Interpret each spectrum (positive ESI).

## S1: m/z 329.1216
over 33%:
125.060 [C7H9O2+]; 132.045; 167.068 [C7H12NaO3+]; 169.049 [C8H9O4+]; 329.121 [precursor]
8 to 33%:
111.045; 151.041; 185.045 [C8H9O5+]; 261.055
up to 8%:
150.057
Assignment: C13H22NaO8+; most likely C13H22O8 as [M+Na]+. No structure assigned. Confidence 0.81. RT 1.0 min.

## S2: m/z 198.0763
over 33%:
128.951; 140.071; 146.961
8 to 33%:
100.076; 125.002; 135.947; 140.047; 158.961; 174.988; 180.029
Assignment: Best ion formula, uncertain: C9H12NO4+. A better scan would help confirm this. Some main peaks are unassigned, so the spectrum may be mixed. RT 0.9 min.

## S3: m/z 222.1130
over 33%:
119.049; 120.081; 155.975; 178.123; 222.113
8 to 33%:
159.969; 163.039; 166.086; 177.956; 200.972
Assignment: The ion is C12H16NO3+. RT 1.0 min.

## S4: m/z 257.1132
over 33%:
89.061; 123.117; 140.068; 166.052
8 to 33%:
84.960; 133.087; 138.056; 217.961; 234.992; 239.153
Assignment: Best ion formula, uncertain: C11H17N2O5+. A better scan would help confirm this. RT 0.9 min.

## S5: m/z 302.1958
over 33%:
102.091 [C5H12NO+]; 302.196 [precursor]
8 to 33%:
123.117 [C9H15+]; 139.039 [C7H7O3+]; 140.042
up to 8%:
81.071 [C6H9+]; 101.061 [C5H9O2+]; 103.096; 156.079; 185.167
Assignment: Tentatively CC1(C)CC(OC(=O)CCC(=O)O)CC(C)(C)N1CCO (C15H27NO5, [M+H]+). Confidence 0.62. RT 0.9 min.
Candidates for C15H27NO5 [M+H]+, with the chance of each: CC1(C)CC(OC(=O)CCC(=O)O)CC(C)(C)N1CCO: 0.62; CC1(C)CC(O)CC(C)(C)N1CCOC(=O)CCC(=O)O: 0.05; CCON1C(C)(C)CC(OC(=O)CCC(=O)O)CC1(C)C: 0.04; CC(O)N1C(C)(C)CC(OC(=O)CCC(=O)O)CC1(C)C: 0.03; not listed: 0.26

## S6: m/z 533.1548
over 33%:
177.033; 188.071 [C11H10NO2+]; 196.043 [C9H10NO2S+]
8 to 33%:
130.050 [C5H8NO3+]; 146.060 [C9H8NO+]; 198.022 [C8H8NO3S+]; 205.097 [C11H13N2O2+]; 210.022 [C9H8NO3S+]; 251.048; 299.069 [C12H15N2O5S+]
Assignment: C20H29N4O11S+; most likely C20H28N4O11S as [M+H]+. No structure assigned. A better scan would help confirm this. Confidence 0.74. RT 1.1 min.

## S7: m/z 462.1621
over 33%:
85.028 [C4H5O2+]; 120.044 [C7H6NO+]; 138.055 [C7H8NO2+]
8 to 33%:
97.029 [C5H5O2+]; 127.040; 140.068; 162.057; 198.058; 264.086 [C13H14NO5+]
up to 8%:
246.079
Assignment: Best ion formula, uncertain: C19H28NO12+. This ion alone may not settle the call. Confidence 0.60. RT 1.0 min.

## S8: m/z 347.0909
over 33%:
169.050 [C8H9O4+]
8 to 33%:
111.044 [C6H7O2+]; 125.060 [C7H9O2+]; 151.039 [C8H7O3+]; 185.081 [C9H13O4+]
up to 8%:
85.029; 170.029 [C3H8NO7+]; 196.045 [C5H10NO7+]; 210.025; 242.052
Assignment: C13H19N2O7S+; most likely C13H18N2O7S as [M+H]+. No structure assigned. A better scan would help confirm this. Confidence 0.79. RT 1.0 min.

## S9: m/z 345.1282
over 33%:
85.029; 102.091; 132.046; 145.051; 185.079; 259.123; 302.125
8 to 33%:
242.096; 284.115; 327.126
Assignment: Small ions: 85.029 C4H5O2+. RT 1.1 min.

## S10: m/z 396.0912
over 33%:
396.090 [precursor]
8 to 33%:
185.043 [C6H10NaO5+]; 234.037 [C9H9NNaO5+]; 237.032
up to 8%:
138.056; 203.073 [C15H9N+•]; 219.019; 235.062; 350.057; 368.070 [C14H17NaO10+•]
Assignment: [M+Na]+ of C15H19NO10; a weak lead is DIMBOA + O-Hex, COc1ccc2c(c1)OC(OC1OC(CO)C(O)C(O)C1O)C(=O)N2O or something close to it. A better scan would help confirm this. Confidence 0.63. RT 1.0 min.
Candidates for C15H19NO10 [M+Na]+, with the chance of each: DIMBOA + O-Hex, COc1ccc2c(c1)OC(OC1OC(CO)C(O)C(O)C1O)C(=O)N2O: 0.63; O=C1C(OC2OC(CO)C(O)C(O)C2O)Oc2cc(CO)ccc2N1O: 0.04; COC(=O)CC(C=CC(=O)O)=C(C#N)OC1OC(CO)C(O)C(O)C1O: 0.03; not listed: 0.30

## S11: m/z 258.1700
over 33%:
258.170 [precursor]
8 to 33%:
123.117 [C9H15+]; 140.070
up to 8%:
84.082; 84.960; 88.040; 143.119; 177.009; 234.963; 234.993
Assignment: The ion is C13H24NO4+. A better scan would help confirm this. Confidence 0.98. RT 1.0 min.

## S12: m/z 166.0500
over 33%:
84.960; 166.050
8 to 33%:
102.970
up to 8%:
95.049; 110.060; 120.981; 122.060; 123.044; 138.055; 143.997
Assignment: Likely calcium adduct ion: CaC2H12N3O3+. Confidence 0.59. RT 1.1 min.

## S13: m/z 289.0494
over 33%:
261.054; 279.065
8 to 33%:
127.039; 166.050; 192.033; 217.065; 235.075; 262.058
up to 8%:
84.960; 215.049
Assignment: Likely iron adduct ion: FeC12H18O3Na+. A better scan would help confirm this. Confidence 0.74. RT 1.1 min.

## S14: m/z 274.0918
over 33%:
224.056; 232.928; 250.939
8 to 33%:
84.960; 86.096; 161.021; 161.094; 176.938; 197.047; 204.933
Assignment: Small ions: 86.096 C5H12N+. RT 1.0 min.

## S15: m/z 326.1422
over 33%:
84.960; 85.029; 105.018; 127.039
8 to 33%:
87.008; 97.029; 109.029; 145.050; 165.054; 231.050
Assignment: Candidate ion formulas, none certain: C16H24NO4S+ (score 0.48, explains 65%). Small ions: 127.039 C6H7O3+, 109.029 C6H5O2+, 105.018 C3H5O4+, 97.029 C5H5O2+, 87.008 C3H3O3+, 85.029 C4H5O2+. RT 1.1 min.

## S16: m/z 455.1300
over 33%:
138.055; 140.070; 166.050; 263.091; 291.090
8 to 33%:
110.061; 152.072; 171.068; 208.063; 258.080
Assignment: Small ions: 138.055 C7H8NO2+, 110.061 C6H8NO+. RT 0.9 min.

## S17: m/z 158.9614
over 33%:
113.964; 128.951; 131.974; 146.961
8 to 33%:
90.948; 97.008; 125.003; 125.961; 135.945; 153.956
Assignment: Reads as inorganic or metal-containing ion. Confidence 0.80. RT 0.8 min.

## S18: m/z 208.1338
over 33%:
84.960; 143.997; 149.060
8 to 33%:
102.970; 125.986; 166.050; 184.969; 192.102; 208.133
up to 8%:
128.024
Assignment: Best ion formula, uncertain: C12H18NO2+. Some main peaks are unassigned, so the spectrum may be mixed. RT 1.0 min.

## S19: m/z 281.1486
over 33%:
121.028 [C7H5O2+]; 281.149 [precursor]
8 to 33%:
134.060 [C8H8NO+]; 220.097 [C12H14NO3+]; 235.144 [C13H19N2O2+]
up to 8%:
85.029 [C4H5O2+]; 97.029 [C5H5O2+]; 139.039 [C7H7O3+]; 176.073; 236.151
Assignment: Best ion formula, uncertain: C14H21N2O4+. A better scan would help confirm this. Confidence 0.82. RT 0.8 min.
Candidates for C14H20N2O4 [M+H]+, with the chance of each: CCC(C)C(N=Cc1c(CO)cnc(C)c1O)C(=O)O: 0.13; not listed: 0.87

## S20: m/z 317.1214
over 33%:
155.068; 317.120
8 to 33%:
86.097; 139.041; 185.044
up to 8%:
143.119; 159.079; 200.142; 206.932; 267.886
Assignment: Mass differences fit C6H10O5 to 155.068. RT 0.9 min.

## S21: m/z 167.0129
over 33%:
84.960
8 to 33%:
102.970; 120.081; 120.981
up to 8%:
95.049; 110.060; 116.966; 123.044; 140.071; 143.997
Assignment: Likely calcium adduct ion: CaC5H7N2O2+. Confidence 0.86. RT 0.8 min.

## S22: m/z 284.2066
over 33%:
89.060 [C4H9O2+]; 133.086 [C6H13O3+]; 239.149 [C10H23O6+]
8 to 33%:
116.072; 177.114
up to 8%:
81.071 [C6H9+]; 134.083; 152.059; 244.941
Assignment: Tentatively 3,6,9,12,15-Pentaoxaheptadecan-1-ol, CCOCCOCCOCCOCCOCCO (C12H26O6, [M+NH4]+). Class: Organooxygen compounds. Confidence 0.53. RT 0.9 min.
Candidates for C12H26O6 [M+NH4]+, with the chance of each: 3,6,9,12,15-Pentaoxaheptadecan-1-ol, CCOCCOCCOCCOCCOCCO: 0.53; not listed: 0.47

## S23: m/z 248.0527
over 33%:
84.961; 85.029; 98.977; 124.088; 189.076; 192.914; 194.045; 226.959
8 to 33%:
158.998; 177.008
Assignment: Best ion formula, uncertain: C10H11NNaO5+. This ion alone may not settle the call. Some main peaks are unassigned, so the spectrum may be mixed. RT 1.1 min.

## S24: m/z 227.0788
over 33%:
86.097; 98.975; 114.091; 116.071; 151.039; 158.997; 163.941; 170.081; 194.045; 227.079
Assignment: The ion is C11H12N2NaO2+. This ion alone may not settle the call. RT 1.0 min.

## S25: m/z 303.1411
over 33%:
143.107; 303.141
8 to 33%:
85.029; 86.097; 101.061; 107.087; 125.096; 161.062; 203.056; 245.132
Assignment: Small ions: 143.107 C8H15O2+, 125.096 C8H13O+, 85.029 C4H5O2+. RT 0.9 min.

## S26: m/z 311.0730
over 33%:
115.075 [C6H11O2+]; 132.044; 149.021 [C6H6NaO3+]; 185.042 [C6H10NaO5+]
8 to 33%:
133.088; 150.026; 151.040; 248.904; 266.915; 288.933
Assignment: C12H16NaO8+; most likely C12H16O8 as [M+Na]+. No structure assigned. Confidence 0.83. RT 1.1 min.

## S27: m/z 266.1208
over 33%:
147.044 [C9H7O2+]; 204.102 [C12H14NO2+]
8 to 33%:
205.105
up to 8%:
148.047
Assignment: C14H20NO2S+; most likely C14H20NO2S as [M]+. No structure assigned. Confidence 0.87. RT 1.1 min.
Candidates for C14H20NO2S [M]+, with the chance of each: C[S+](C)CCCNC(=O)C=Cc1ccc(O)cc1 (in silico): 0.24; not listed: 0.76

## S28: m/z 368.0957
over 33%:
206.043 [C8H9NNaO4+]; 368.095 [precursor]
8 to 33%:
171.104 [C12H13N+•]; 185.045 [C8H9O5+]; 188.073; 207.030; 229.101
up to 8%:
130.066; 207.066 [C11H11O4+]; 276.126
Assignment: Best ion formula, uncertain: C14H19NNaO9+. This ion alone may not settle the call. Confidence 0.52. RT 1.0 min.

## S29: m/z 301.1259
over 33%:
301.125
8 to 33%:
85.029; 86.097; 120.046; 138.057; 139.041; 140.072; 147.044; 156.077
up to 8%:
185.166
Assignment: Small ions: 86.097 C5H12N+. RT 1.0 min.

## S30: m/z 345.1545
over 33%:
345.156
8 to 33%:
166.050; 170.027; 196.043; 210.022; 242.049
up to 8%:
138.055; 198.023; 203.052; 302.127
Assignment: No annotation. RT 1.0 min.

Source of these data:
Species: Zea mays
Instrument: Q-Exactive
Preparation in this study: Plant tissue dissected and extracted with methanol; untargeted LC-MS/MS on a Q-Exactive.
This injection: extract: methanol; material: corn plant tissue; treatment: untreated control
Data set: Corn-Bacillus Interaction V
MassIVE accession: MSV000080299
